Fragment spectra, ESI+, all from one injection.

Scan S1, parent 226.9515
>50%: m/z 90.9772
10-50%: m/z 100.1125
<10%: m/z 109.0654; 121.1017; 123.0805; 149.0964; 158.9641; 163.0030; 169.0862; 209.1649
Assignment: Probably not a sample metabolite as such: salt cluster ion, C3H3O6Na4+. Confidence 0.97. tR 163 s.

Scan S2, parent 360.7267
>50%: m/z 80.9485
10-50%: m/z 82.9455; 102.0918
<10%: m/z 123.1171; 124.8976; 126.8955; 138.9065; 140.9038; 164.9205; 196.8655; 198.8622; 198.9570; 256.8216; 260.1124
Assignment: Reads as inorganic or metal-containing ion. Confidence 0.80. tR 42 s.

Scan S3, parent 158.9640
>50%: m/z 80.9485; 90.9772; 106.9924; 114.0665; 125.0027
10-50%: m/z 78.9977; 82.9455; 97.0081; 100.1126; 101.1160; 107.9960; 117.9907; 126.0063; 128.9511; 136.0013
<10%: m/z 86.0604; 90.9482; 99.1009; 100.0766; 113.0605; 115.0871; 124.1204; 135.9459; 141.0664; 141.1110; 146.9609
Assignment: Reads as inorganic or metal-containing ion. A better scan would help confirm this. Confidence 0.78. tR 36 s.

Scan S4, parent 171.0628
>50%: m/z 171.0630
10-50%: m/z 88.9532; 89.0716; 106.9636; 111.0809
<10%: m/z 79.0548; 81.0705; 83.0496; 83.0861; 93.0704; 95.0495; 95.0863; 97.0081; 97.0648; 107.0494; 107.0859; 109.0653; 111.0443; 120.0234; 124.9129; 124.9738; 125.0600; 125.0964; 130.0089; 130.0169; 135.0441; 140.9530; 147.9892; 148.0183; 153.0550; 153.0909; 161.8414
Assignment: Ion formula probably C6H12NaO4+. The call may need more than this one scan. tR 107 s.

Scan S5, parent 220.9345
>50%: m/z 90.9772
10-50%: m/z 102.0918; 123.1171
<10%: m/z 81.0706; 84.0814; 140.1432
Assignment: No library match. No formula scored well. tR 174 s.

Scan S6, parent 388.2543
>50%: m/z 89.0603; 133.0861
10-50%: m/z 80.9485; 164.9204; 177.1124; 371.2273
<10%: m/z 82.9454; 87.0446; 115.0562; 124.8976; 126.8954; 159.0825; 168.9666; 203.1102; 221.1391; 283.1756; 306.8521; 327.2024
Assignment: [M+NH4]+ of C16H34O9, probably Octaethylene glycol, OCCOCCOCCOCCOCCOCCOCCOCCO. Class: Organooxygen compounds. Confidence 0.87. tR 47 s.
Candidates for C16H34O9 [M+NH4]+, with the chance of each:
  Octaethylene glycol, OCCOCCOCCOCCOCCOCCOCCOCCO 0.87
  other 0.13
Fragment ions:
  87.0446 C4H7O2+
  89.0603 C4H9O2+ from *CCOCCO
  133.0861 C6H13O3+ from *CCOCCOCCO
  177.1124 C8H17O4+ from *CCOCCOCCOCCO
  283.1756 C12H27O7+ from *OCCOCCOCCOCCOCCOCCO

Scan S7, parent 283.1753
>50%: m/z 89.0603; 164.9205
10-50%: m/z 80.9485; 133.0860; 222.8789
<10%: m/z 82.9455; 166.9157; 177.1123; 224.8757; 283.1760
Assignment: Ion formula probably C12H27O7+. Some main peaks are unassigned, so the spectrum may be mixed. tR 45 s.

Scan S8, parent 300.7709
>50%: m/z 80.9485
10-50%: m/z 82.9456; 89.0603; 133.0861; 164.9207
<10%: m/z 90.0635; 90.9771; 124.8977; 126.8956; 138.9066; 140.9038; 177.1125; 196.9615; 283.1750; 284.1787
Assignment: Reads as inorganic or metal-containing ion. Confidence 0.80. tR 44 s.

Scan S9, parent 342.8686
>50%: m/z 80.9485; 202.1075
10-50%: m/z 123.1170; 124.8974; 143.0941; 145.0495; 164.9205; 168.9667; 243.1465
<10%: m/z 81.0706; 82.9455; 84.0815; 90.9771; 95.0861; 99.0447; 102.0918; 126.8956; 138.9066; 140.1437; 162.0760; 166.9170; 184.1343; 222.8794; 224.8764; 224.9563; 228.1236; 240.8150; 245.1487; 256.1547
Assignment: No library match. No formula scored well. Small ions: 123.1170 C9H15+, 84.0815 C5H10N+, 81.0706 C6H9+. tR 37 s.

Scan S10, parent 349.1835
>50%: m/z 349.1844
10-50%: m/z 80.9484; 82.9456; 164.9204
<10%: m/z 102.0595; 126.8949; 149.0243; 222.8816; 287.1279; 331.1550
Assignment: The ion is C14H30NaO8+. Another ion of the same compound would help confirm this. tR 48 s.

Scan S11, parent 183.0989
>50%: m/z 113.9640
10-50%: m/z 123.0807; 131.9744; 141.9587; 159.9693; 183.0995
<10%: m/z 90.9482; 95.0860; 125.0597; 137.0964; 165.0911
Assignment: Reads as inorganic or metal-containing ion. Confidence 0.80. tR 143 s.

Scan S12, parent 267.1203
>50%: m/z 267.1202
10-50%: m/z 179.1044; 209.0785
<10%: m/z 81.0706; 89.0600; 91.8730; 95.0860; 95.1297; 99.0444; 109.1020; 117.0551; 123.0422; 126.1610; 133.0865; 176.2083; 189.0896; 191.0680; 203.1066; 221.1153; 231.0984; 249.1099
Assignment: Likely formula C12H20O5 ([M+Na]+, ion C12H20NaO5+). Confidence 0.88. tR 176 s.
Fragment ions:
  89.0600 C4H9O2+
  95.0860 C7H11+
  99.0444 C5H7O2+
  117.0551 C5H9O3+
  123.0422 C5H8NaO2+
  133.0865 C6H13O3+
  179.1044 C9H16NaO2+
  191.0680 C9H12NaO3+
  209.0785 C9H14NaO4+
  221.1153 C11H18NaO3+
  249.1099 C12H18NaO4+
  267.1202 C12H20NaO5+ precursor

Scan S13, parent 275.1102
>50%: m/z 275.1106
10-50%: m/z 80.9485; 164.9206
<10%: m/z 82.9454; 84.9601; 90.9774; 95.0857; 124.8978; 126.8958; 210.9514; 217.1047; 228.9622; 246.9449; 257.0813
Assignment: Reads as inorganic or metal-containing ion. Confidence 0.80. tR 48 s.

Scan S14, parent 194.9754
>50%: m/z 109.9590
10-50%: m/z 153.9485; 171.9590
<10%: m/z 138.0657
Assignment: Reads as inorganic or metal-containing ion. Confidence 0.80. tR 34 s.

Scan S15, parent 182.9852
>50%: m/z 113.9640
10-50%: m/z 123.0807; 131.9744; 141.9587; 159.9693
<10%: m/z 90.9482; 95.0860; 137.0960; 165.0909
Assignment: Reads as inorganic or metal-containing ion. Confidence 0.80. tR 141 s.

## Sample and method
Mass spectrometer: Q Exactive
Sample: method: positive mode; run type: blank
Data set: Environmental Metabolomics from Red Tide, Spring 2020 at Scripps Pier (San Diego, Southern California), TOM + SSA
